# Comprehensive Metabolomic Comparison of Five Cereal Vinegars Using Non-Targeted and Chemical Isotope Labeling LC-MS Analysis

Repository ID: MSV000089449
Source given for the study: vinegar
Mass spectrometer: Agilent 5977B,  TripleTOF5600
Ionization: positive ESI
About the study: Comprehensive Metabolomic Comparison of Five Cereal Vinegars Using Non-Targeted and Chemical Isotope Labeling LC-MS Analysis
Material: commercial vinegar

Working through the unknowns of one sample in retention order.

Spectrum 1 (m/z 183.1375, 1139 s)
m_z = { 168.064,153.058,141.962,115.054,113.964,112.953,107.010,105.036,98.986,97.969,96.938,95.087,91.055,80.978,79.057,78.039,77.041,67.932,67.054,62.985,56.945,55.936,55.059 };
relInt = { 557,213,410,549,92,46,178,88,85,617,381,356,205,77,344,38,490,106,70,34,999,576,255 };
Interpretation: Tentative composition C11H19O2+. The call may need more than this one scan. Much of the strong signal is not assigned to this ion.

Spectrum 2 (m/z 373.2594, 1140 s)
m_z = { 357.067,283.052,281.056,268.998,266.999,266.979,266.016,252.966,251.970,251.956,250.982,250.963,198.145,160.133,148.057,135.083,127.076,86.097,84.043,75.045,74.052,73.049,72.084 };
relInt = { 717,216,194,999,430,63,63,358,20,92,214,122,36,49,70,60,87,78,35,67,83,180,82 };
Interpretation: Fragments with one fitting formula: 127.076 C7H11O2+, 86.097 C5H12N+, 75.045 C3H7O2+.

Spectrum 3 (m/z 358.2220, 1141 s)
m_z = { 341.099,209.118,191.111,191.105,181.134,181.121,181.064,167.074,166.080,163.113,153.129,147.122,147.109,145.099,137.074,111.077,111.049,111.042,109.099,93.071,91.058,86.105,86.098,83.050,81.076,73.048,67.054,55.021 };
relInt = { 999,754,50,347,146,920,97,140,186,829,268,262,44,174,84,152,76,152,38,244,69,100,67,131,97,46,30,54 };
annotation = ["","C12H17O3+","","","","C11H17O2+","C13H9O+","","","C11H15O+","","","","","","","","","","C7H9+","","","","C5H7O+","","","",""]
Interpretation: Likely formula C18H31NO6 ([M+H]+, ion C18H32NO6+).

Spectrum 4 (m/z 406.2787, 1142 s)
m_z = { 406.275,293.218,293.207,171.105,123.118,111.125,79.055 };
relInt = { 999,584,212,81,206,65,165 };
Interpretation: Fragments with one fitting formula: 123.118 C9H15+, 79.055 C6H7+.

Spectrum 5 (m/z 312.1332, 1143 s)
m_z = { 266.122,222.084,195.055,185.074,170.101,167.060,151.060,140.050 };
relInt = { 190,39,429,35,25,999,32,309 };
annotation = ["","","C12H7N2O+","","","C11H7N2+","","C10H6N+"]
Interpretation: Tentatively CC(C)C(NC(=O)c1cc2c(cn1)[nH]c1ccccc12)C(=O)O (C17H17N3O3, [M+H]+).
Candidates for C17H17N3O3 [M+H]+, with the chance of each: 0.64 CC(C)C(NC(=O)c1cc2c(cn1)[nH]c1ccccc12)C(=O)O | 0.36 not listed

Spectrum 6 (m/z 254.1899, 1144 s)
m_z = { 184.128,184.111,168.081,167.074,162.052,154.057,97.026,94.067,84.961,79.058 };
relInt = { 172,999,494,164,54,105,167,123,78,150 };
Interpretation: Tentative composition C18H24N+.

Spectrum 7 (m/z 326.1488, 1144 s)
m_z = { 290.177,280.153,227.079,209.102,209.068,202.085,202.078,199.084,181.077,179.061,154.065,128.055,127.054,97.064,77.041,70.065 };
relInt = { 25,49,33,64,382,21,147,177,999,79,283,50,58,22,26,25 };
annotation = ["","","","","","","","","C12H9N2+","C12H7N2+","C11H8N+","","C10H7+","","",""]
Interpretation: Tentatively Cc1nc(C(=O)NC(C(=O)O)C(C)C)cc2c1[nH]c1ccccc12 (C18H19N3O3, [M+H]+).
Candidates for C18H19N3O3 [M+H]+, with the chance of each: 0.63 Cc1nc(C(=O)NC(C(=O)O)C(C)C)cc2c1[nH]c1ccccc12 | 0.37 not listed

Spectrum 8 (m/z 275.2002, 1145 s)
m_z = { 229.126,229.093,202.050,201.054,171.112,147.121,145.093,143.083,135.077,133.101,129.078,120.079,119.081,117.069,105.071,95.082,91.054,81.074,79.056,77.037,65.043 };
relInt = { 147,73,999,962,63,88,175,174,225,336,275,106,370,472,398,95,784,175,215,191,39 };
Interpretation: Fragments with one fitting formula: 105.071 C8H9+.

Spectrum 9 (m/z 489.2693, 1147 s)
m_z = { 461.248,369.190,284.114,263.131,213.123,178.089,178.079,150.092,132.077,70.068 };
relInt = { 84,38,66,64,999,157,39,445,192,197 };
annotation = ["","","C13H18NO6+","","C10H17N2O3+","","","C9H12NO+","C4H10N3O2+",""]
Interpretation: Likely formula C25H36N4O6 ([M+H]+, ion C25H37N4O6+).
Candidates for C25H36N4O6 [M+H]+, with the chance of each: 0.16 CC(C)C(NC(=O)C(O)C(N)Cc1ccccc1)C(=O)N1CCCC1C(=O)N1CCCC1C(=O)O | 0.06 CCCC(NC(=O)C(O)C(N)Cc1ccccc1)C(=O)N1CCCC1C(=O)N1CCCC1C(=O)O | 0.04 CNC(Cc1ccc(O)cc1)C(=O)NC(C(=O)N1CCCC1C(=O)N1CCCC1C(=O)O)C(C)C (in silico) | 0.03 CCC(C)C(NC(=O)C(N)Cc1ccc(O)cc1)C(=O)N1CCCC1C(=O)N1CCCC1C(=O)O | 0.71 not listed

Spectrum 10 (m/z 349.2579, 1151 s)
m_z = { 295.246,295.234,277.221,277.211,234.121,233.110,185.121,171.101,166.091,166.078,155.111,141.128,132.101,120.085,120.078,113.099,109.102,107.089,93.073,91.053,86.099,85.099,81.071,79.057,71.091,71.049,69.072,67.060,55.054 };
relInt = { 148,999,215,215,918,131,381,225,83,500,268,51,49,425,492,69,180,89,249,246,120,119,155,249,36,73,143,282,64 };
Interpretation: Tentative composition C18H37O6+. Another ion of the same compound would help confirm this.

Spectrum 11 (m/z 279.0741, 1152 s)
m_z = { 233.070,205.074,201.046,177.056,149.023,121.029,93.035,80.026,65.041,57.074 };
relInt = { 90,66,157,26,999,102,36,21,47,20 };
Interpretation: Candidate ion formulas, none certain: C16H11N2O3+ (74% of fragment height).

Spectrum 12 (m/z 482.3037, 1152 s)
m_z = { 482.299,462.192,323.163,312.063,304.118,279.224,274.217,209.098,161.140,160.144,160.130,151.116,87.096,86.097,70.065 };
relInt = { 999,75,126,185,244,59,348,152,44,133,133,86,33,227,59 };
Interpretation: Neutral losses: C8H13NO5 to 279.224. Fragments with one fitting formula: 161.140 C6H17N4O+, 160.144 C7H18N3O+, 86.097 C5H12N+, 70.065 C4H8N+. Commonly read as 86.097 (leucine or isoleucine immonium), 70.065 (proline immonium), though other structures fit.

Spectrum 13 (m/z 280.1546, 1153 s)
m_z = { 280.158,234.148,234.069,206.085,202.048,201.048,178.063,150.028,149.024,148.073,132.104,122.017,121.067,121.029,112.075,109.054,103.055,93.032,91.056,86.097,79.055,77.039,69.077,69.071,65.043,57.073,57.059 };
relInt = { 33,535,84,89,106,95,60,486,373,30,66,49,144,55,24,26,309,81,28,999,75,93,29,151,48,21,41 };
annotation = ["","C14H20NO2+","","","","","","","C8H5O3+","","","","","C7H5O2+","","","C8H7+","","","C5H12N+","C6H7+","C6H5+","","C5H9+","","",""]
Interpretation: Tentative composition C15H22NO4+. Likely class: Carboxylic acids and derivatives.

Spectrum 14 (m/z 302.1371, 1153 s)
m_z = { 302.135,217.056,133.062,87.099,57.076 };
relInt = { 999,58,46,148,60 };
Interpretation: Tentative composition C15H21NNaO4+. Another ion of the same compound would help confirm this.

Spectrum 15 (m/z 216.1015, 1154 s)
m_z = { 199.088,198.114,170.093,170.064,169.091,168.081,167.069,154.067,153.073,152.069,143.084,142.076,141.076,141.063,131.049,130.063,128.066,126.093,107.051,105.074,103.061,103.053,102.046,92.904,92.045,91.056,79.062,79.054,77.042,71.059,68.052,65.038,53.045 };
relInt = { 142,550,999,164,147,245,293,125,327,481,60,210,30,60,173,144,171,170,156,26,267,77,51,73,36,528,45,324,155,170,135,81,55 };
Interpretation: Likely formula C13H13NO2 ([M+H]+, ion C13H14NO2+). Much of the strong signal is not assigned to this ion.

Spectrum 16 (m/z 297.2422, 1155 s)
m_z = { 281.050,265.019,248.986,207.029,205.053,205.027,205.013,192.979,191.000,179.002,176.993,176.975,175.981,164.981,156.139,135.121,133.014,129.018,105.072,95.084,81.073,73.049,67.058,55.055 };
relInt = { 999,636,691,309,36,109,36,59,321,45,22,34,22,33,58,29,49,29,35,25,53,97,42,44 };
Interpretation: Likely siloxane background ion.
